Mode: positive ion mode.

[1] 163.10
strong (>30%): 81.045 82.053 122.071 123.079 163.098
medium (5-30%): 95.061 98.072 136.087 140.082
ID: Possibly a dimer of the ion at 82.053. Low-mass fragments fit 95.061 C5H7N2+, 81.045 C4H5N2+. Retention time: 701 s.

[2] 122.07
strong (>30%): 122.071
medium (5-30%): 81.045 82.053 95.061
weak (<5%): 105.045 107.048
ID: Low-mass fragments fit 105.045 C6H5N2+, 95.061 C5H7N2+, 81.045 C4H5N2+. Retention time: 701 s.

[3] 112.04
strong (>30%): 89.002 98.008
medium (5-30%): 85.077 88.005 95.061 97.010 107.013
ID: No confident match or formula. Retention time: 701 s.

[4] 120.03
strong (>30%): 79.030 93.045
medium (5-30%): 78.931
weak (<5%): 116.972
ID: Unknown. Retention time: 702 s.

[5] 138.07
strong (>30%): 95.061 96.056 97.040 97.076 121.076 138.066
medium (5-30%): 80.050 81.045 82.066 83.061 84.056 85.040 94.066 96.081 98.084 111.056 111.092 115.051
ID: No confident match or formula. Retention time: 702 s.

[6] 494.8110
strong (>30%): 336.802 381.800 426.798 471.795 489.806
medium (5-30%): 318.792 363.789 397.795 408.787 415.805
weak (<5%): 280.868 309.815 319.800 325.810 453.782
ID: Reads as inorganic or metal-containing ion. Confidence 0.80. Retention time: 702 s.

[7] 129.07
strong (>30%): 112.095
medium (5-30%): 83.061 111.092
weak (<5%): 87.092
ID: No confident match or formula. Retention time: 703 s.

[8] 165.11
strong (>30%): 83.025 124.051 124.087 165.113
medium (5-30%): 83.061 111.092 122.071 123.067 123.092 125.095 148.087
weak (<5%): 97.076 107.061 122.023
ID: Low-mass fragments fit 111.092 C6H11N2+, 83.061 C4H7N2+. Retention time: 703 s.

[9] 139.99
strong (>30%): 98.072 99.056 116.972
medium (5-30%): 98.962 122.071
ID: Reads as inorganic or metal-containing ion. A better scan would help confirm this. Confidence 0.78. Retention time: 704 s.

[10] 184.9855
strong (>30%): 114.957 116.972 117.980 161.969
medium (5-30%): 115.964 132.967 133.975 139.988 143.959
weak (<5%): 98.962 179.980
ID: Reads as inorganic or metal-containing ion. Confidence 0.80. Retention time: 704 s.

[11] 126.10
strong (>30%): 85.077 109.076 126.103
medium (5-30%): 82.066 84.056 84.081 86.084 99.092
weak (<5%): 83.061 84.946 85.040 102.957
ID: No confident match or formula. Retention time: 704 s.

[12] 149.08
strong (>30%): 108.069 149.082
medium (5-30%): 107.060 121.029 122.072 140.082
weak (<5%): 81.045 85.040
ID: Unknown. Retention time: 705 s.

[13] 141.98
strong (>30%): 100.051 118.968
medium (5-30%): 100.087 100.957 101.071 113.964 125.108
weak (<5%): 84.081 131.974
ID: Reads as inorganic or metal-containing ion. A better scan would help confirm this. Confidence 0.78. Retention time: 706 s.

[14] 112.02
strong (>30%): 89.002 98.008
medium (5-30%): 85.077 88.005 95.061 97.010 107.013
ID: No confident match or formula. Retention time: 706 s.

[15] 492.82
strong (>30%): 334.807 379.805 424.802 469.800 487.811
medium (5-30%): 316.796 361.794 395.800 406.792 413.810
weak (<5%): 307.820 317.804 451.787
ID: Reads as inorganic or metal-containing ion. Confidence 0.80. Retention time: 706 s.

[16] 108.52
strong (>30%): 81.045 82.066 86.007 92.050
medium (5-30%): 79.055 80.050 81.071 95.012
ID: Unknown. Retention time: 706 s.

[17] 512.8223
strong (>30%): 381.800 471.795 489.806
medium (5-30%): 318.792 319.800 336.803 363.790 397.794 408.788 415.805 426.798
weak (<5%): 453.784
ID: Reads as inorganic or metal-containing ion. Confidence 0.80. Retention time: 707 s.

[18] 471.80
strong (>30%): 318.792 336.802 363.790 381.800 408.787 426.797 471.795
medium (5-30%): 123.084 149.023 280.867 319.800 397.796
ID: Reads as inorganic or metal-containing ion. Confidence 0.80. Retention time: 707 s.

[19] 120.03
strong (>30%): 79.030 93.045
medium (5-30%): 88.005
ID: Unknown. Retention time: 707 s.

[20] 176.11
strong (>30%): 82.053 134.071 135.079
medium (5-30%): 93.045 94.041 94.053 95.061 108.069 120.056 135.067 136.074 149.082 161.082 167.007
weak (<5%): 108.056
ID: No confident match or formula. Retention time: 707 s.

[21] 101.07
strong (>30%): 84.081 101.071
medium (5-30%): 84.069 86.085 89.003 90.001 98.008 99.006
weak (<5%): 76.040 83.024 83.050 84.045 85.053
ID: Not annotated. Retention time: 708 s.

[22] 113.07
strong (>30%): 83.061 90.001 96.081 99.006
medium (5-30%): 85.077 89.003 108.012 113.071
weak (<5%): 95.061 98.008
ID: Low-mass fragments fit 85.077 C4H9N2+, 83.061 C4H7N2+. Retention time: 708 s.

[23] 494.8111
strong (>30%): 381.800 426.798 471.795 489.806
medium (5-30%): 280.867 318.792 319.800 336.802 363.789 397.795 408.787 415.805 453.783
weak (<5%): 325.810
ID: Reads as inorganic or metal-containing ion. Confidence 0.80. Retention time: 708 s.

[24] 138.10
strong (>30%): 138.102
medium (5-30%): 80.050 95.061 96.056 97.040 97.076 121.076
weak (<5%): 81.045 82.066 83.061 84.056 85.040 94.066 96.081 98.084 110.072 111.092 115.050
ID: Unknown. Retention time: 709 s.

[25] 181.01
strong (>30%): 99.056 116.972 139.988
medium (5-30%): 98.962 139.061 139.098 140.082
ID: Reads as inorganic or metal-containing ion. A better scan would help confirm this. Confidence 0.78. Retention time: 709 s.

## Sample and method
Organism or sample type: Homo sapiens
Acquired on: Q Exactive
Material: feces
Method: Q Exactive
Project: AMG SeedGrant
Keywords: fecal, American gut, uk gut
